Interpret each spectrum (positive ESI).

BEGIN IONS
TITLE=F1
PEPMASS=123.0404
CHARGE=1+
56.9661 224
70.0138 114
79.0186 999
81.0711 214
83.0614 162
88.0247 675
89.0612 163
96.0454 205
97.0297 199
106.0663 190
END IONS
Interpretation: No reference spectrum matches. Formula: undetermined. RT = 1.6 min

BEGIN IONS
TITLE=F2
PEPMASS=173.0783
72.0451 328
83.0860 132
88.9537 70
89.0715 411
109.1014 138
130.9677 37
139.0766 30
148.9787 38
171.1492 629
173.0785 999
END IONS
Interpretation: Best ion formula, uncertain: C6H14NaO4+. This spectrum alone may not be enough to confirm it. Some main peaks are unassigned, so the spectrum may be mixed. RT = 1.7 min

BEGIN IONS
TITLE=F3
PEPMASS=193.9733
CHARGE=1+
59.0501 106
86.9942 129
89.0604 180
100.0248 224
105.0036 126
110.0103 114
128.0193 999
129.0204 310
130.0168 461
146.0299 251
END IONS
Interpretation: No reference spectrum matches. Formula: undetermined. RT = 1.6 min

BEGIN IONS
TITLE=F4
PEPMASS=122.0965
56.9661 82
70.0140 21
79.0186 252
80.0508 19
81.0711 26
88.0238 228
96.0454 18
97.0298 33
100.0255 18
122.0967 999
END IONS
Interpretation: The ion is C8H12N+. This scan alone may not settle the call. RT = 1.7 min

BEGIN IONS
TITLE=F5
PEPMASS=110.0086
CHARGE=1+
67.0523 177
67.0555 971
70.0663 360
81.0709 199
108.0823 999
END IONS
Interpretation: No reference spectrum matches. Formula: undetermined. RT = 1.6 min

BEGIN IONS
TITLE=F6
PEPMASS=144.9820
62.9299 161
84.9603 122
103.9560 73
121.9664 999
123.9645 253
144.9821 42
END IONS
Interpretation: Likely inorganic or metal-containing ion. RT = 1.7 min

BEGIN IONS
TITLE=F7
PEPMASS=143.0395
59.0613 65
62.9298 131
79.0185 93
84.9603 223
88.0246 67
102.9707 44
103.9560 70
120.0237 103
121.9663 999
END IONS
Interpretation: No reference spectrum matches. Formula: undetermined. RT = 1.7 min

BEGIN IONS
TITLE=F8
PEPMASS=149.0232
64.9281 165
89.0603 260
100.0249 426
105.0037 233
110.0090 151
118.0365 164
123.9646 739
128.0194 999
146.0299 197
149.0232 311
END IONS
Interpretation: Best ion formula, uncertain: C8H5O3+. This spectrum alone may not be enough to confirm it. Some main peaks are unassigned, so the spectrum may be mixed. RT = 1.8 min

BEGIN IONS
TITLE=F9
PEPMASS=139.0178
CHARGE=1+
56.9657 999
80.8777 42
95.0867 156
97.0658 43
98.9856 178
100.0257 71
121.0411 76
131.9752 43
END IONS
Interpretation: Reads as calcium adduct ion (CaC4H7N2O+). This scan alone may not settle the call. RT = 1.7 min

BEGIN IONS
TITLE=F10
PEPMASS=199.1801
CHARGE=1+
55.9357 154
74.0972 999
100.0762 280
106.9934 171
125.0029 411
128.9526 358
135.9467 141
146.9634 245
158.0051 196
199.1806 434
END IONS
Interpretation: Fragments: 100.0762 C5H10NO+, 74.0972 C4H12N+. Ion C11H23N2O+, likely [M+H]+ of C11H22N2O; structure open. Some main peaks are unassigned, so the spectrum may be mixed. RT = 1.6 min

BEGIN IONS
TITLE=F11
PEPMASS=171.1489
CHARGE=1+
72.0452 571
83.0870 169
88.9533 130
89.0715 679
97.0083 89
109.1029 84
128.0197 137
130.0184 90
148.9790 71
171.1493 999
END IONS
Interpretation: Main product ions: 89.0715 C3H9N2O+, 72.0452 C3H6NO+. [M+H]+ of C9H18N2O; best candidate, uncertain: 3-Cyclohexyl-1,1-dimethylurea, CN(C)C(=O)NC1CCCCC1. RT = 1.7 min.
Structure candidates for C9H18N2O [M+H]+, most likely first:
- 3-Cyclohexyl-1,1-dimethylurea, CN(C)C(=O)NC1CCCCC1, p=61%
- other, p=39%

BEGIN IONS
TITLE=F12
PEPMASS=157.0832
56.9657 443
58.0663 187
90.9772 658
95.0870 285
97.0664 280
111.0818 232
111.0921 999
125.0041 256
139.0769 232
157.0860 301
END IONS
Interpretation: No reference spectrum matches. Formula: undetermined. By mass alone: 111.0921 C6H11N2+. RT = 1.7 min

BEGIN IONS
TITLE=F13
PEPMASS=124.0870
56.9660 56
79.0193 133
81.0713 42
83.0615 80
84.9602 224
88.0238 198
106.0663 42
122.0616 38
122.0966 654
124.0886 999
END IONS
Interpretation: Best ion formula, uncertain: C6H10N3+. RT = 1.7 min

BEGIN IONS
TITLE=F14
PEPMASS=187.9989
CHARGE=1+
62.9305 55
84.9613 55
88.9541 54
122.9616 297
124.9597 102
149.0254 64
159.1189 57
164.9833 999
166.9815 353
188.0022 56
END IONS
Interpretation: Likely inorganic or metal-containing ion. RT = 1.6 min

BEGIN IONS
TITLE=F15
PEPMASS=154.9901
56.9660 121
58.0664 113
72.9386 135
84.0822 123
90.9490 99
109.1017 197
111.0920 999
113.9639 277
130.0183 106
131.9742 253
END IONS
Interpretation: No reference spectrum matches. Formula: undetermined. RT = 1.7 min

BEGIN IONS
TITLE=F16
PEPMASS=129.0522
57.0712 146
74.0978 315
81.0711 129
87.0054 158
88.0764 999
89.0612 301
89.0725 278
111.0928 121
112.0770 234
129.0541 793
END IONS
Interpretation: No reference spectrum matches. Formula: undetermined. Mass differences fit C3H6 to 87.0054. By mass alone: 89.0612 C4H9O2+, 57.0712 C4H9+. Often a marker: 89.0612 (polyethylene glycol unit); isomers are possible. RT = 1.8 min

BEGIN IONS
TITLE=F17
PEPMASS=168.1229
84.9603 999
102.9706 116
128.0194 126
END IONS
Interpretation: The ion is C6H18NO4+. Some main peaks are unassigned, so the spectrum may be mixed. RT = 1.7 min

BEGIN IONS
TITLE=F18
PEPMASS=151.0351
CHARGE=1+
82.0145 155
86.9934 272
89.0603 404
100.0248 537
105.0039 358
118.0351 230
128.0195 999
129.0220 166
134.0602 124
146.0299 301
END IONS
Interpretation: Reads as magnesium adduct ion (MgC5H7N2O2+). RT = 1.7 min

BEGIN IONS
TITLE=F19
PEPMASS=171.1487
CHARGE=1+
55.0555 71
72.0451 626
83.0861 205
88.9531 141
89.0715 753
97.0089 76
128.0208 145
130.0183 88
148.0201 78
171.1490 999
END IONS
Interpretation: Main product ions: 89.0715 C3H9N2O+, 83.0861 C6H11+, 72.0451 C3H6NO+, 55.0555 C4H7+. Ion C9H19N2O+, likely [M+H]+ of C9H18N2O; structure open. RT = 1.6 min.
Structure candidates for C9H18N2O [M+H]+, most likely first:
- 3-Cyclohexyl-1,1-dimethylurea, CN(C)C(=O)NC1CCCCC1, p=48%
- other, p=52%

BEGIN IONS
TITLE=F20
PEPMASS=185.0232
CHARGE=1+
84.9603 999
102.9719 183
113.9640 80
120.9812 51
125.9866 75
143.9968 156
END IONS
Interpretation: Reads as calcium adduct ion (CaC6H8N3Na+). RT = 1.7 min

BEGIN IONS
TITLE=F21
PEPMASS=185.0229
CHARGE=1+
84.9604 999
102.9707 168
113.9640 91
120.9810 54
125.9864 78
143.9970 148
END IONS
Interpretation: Reads as calcium adduct ion (CaC6H8N3Na+). RT = 1.6 min

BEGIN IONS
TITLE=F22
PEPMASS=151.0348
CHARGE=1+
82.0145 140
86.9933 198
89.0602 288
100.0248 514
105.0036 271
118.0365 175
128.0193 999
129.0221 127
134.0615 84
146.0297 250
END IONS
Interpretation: Reads as magnesium adduct ion (MgC5H7N2O2+). RT = 1.5 min

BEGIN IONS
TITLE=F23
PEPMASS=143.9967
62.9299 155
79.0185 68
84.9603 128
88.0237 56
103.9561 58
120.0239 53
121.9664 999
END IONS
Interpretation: Likely inorganic or metal-containing ion. This scan alone may not settle the call. RT = 1.8 min

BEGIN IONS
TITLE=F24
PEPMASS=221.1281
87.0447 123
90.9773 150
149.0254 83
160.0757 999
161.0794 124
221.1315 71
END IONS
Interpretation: Peaks explained: 160.0757 C10H10NO+, 87.0447 C4H7O2+. Ion C12H17N2O2+, likely [M+H]+ of C12H16N2O2; structure open. Class: Indoles and derivatives. RT = 1.8 min.
Structure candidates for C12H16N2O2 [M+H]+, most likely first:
- Bufotenin oxide, C[N+](C)([O-])CCc1c[nH]c2ccc(O)cc12, p=15%
- 3-[2-(2-hydroxyethylamino)ethyl]-1H-indol-5-ol, OCCNCCc1c[nH]c2ccc(O)cc12, p=9%
- other, p=76%

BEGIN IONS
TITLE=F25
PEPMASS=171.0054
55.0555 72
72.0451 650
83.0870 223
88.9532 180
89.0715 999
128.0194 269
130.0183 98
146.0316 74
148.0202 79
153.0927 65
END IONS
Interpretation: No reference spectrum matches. Formula: undetermined. RT = 1.7 min

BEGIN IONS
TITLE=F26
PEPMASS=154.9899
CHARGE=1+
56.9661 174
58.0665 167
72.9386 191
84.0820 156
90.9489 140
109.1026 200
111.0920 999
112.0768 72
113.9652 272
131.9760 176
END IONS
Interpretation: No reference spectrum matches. Formula: undetermined. RT = 1.6 min

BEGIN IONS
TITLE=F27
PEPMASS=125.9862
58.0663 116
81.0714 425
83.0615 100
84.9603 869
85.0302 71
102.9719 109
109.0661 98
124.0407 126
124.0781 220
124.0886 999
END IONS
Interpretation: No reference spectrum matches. Formula: undetermined. RT = 1.7 min

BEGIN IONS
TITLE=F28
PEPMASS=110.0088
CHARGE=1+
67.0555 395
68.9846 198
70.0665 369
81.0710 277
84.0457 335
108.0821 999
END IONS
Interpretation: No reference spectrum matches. Formula: undetermined. RT = 1.8 min

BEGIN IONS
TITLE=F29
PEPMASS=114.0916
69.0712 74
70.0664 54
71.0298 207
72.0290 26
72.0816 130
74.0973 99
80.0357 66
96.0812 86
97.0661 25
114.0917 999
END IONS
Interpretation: Assigned ions: 96.0812 C6H10N+, 72.0816 C4H10N+, 69.0712 C5H9+. Ion C6H12NO+, likely [M+H]+ of C6H11NO; structure open. RT = 1.7 min.
Structure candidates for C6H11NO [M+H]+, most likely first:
- Caprolactam, OC1=NCCCCC1, p=39%
- azepan-4-one, O=C1CCCNCC1, p=3%
- 2-Acetylpyrrolidine, CC(=O)C1CCCN1, p=3%
- other, p=55%

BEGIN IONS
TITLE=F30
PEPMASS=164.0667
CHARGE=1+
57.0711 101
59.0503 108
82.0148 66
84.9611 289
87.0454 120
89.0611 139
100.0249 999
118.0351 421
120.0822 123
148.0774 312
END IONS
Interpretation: Reads as magnesium adduct ion (MgC6H10N3O+). This scan alone may not settle the call. RT = 1.8 min

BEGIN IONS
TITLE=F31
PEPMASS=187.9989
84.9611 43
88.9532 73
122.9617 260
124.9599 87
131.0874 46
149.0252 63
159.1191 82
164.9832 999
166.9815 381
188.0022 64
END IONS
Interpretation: Likely inorganic or metal-containing ion. RT = 1.8 min

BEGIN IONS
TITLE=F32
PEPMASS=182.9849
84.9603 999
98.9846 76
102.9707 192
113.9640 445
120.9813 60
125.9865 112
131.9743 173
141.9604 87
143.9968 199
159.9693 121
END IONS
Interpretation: Likely inorganic or metal-containing ion. This scan alone may not settle the call. RT = 1.7 min

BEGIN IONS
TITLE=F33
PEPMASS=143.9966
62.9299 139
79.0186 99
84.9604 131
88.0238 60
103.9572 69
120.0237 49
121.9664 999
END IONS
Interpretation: Likely inorganic or metal-containing ion. This scan alone may not settle the call. RT = 1.6 min

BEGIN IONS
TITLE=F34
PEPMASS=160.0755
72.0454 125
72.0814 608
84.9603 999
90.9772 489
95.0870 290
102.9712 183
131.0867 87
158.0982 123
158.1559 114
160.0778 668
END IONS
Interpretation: Best ion formula, uncertain: C10H10NO+. May be an in-source fragment. Some main peaks are unassigned, so the spectrum may be mixed. RT = 1.8 min

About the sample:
Study organism: Law enforcement seizures, Powder
Preparation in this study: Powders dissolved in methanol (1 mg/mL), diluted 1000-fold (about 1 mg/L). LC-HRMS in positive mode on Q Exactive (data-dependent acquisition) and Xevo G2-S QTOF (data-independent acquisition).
Extract: methanol
Material: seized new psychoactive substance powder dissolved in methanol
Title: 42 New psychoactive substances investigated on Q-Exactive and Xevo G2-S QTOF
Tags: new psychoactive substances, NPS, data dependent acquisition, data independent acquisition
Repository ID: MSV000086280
